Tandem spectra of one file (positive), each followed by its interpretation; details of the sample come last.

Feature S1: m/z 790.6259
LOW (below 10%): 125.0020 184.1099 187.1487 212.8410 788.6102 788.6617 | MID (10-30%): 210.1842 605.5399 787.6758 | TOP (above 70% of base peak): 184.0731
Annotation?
Tentative composition C44H89NO8P+. A better scan would help confirm this. Retention time: 730 s.
Peak formulas, by exact mass: 187.1487 C14H19+ | 210.1842 C13H24NO+

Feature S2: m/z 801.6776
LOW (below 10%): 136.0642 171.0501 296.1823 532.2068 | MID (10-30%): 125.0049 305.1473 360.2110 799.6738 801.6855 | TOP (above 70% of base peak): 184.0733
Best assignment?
Tentatively the lipid SM 41:1;O2 (C46H93N2O6P, [M+H]+). A better scan would help confirm this. Retention time: 734 s.

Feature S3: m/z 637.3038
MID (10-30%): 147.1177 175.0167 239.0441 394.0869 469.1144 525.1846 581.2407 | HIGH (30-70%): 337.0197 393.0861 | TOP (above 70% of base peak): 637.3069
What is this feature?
Tentative composition C33H51O8P2+. A better scan would help confirm this. Retention time: 737 s.
Ranked candidates for C33H50O8P2 [M+H]+: CC(C)(C)c1ccc(OP2(=O)OCC3(CO2)COP(=O)(Oc2ccc(C(C)(C)C)cc2C(C)(C)C)OC3)c(C(C)(C)C)c1: 0.30 | other: 0.70
Peak formulas, by exact mass: 147.1177 C11H15+ | 393.0861 C15H23O8P2+ | 469.1144 C21H27O8P2+ | 525.1846 C25H35O8P2+ | 581.2407 C29H43O8P2+ loss of C4H8 | 637.3069 precursor

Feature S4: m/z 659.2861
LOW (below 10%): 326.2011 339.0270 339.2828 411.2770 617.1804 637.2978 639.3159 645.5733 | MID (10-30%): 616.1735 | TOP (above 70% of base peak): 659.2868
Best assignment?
Formula: undetermined. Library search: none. Retention time: 738 s.

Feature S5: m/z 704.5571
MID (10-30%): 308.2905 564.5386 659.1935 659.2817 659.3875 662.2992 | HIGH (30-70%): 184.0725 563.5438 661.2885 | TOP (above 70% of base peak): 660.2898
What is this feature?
Tentative composition C39H79NO7P+. A better scan would help confirm this. Much of the strong signal is not assigned to this ion. Retention time: 739 s.

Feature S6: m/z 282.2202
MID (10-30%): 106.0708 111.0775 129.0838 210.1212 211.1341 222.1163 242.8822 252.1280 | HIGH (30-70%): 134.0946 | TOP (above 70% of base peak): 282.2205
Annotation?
Tentative composition C20H28N+. A better scan would help confirm this. Retention time: 744 s.

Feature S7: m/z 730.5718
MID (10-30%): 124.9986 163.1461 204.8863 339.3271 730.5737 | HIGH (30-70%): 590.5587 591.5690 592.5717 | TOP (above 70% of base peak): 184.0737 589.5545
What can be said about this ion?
Tentative composition C41H81NO7P+. Class: Glycerophospholipids. Retention time: 750 s.
Peak formulas, by exact mass: 124.9986 C2H6O4P+ | 163.1461 C12H19+ | 339.3271 C22H43O2+ | 589.5545 C39H73O3+ | 591.5690 C39H75O3+ | 730.5737 precursor

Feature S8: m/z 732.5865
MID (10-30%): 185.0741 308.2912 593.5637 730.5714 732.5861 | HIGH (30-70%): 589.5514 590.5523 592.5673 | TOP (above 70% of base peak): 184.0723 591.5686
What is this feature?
Tentative composition C41H83NO7P+. A better scan would help confirm this. Retention time: 754 s.
Peak formulas, by exact mass: 184.0723 C5H15NO4P+ | 308.2912 C20H38NO+ | 590.5523 C38H72NO3+ | 591.5686 C39H75O3+ | 592.5673 C38H74NO3+ | 732.5861 precursor

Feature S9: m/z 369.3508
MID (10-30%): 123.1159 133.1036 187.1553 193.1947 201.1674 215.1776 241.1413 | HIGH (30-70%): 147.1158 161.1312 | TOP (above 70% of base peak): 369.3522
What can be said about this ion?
Tentative composition C27H45+. Retention time: 755 s.

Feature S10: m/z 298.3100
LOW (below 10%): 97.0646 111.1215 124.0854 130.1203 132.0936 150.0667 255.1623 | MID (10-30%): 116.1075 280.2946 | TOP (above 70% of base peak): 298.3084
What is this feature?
[M+H]+ of C19H39NO; a weak lead is Tridemorph, CCCCCCCCCCCCCN1CC(C)OC(C)C1 or something close to it. Retention time: 771 s.

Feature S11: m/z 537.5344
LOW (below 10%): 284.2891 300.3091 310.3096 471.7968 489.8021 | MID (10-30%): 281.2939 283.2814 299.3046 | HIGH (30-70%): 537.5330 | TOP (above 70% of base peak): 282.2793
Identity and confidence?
[M+H]+ of C34H68N2O2; a weak lead is N-[2-(hexadecanoylamino)ethyl]hexadecanamide, CCCCCCCCCCCCCCCC(=O)NCCNC(=O)CCCCCCCCCCCCCCC or something close to it. Class: Fatty Acyls. Retention time: 799 s.
Ranked candidates for C34H68N2O2 [M+H]+: N-[2-(hexadecanoylamino)ethyl]hexadecanamide, CCCCCCCCCCCCCCCC(=O)NCCNC(=O)CCCCCCCCCCCCCCC: 0.65 | other: 0.35
Peak formulas, by exact mass: 281.2939 C18H37N2+ | 282.2793 C18H36NO+ | 299.3046 C18H39N2O+ | 537.5330 precursor

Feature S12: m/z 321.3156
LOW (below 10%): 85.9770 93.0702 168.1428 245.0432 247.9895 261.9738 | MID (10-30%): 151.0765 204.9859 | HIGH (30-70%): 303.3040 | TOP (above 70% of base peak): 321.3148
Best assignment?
Tentative composition C22H41O+. A better scan would help confirm this. Retention time: 801 s.

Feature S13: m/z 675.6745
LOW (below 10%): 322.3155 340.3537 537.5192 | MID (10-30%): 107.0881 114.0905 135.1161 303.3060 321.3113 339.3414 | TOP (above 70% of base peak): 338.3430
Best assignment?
Tentatively the lipid FA 22:1 amide (C22H43NO, [2M+H]+). Another ion of the same compound would help confirm this. Retention time: 802 s.
Peak formulas, by exact mass: 114.0905 C6H12NO+ | 135.1161 C10H15+ | 303.3060 C22H39+ | 321.3113 C22H41O+ | 338.3430 C22H44NO+ | 340.3537 C22H46NO+

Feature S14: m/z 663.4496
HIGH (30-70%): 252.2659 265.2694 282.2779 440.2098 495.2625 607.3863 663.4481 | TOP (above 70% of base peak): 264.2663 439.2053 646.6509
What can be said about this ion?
Tentative composition C42H64O4P+. A better scan would help confirm this. Much of the strong signal is not assigned to this ion. Retention time: 811 s.

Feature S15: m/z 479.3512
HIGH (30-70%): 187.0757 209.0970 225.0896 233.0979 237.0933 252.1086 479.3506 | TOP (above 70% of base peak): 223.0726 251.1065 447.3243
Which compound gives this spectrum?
Losses from the precursor: CH4O to 447.3243. Candidate ion formulas, none certain: C25H52O6P+ (score 0.34, explains 96%). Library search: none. Retention time: 828 s.

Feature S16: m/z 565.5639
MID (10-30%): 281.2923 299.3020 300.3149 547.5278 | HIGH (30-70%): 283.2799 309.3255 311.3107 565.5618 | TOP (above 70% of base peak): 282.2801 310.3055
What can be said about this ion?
Tentative composition C36H73N2O2+. Another ion of the same compound would help confirm this. Retention time: 846 s.

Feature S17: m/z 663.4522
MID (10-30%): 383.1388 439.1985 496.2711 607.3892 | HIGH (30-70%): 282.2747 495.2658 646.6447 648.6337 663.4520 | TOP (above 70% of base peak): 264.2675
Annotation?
Tentative composition C42H64O4P+. A better scan would help confirm this. Much of the strong signal is not assigned to this ion. Retention time: 856 s.

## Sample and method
Source given for the study: mixed oral bacterial isolates
Instrument: maXis
Preparation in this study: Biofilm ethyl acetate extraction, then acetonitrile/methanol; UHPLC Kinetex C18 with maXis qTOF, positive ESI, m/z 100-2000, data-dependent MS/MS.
Material: biofilm extract
Medium: SHI medium with sucrose
Project: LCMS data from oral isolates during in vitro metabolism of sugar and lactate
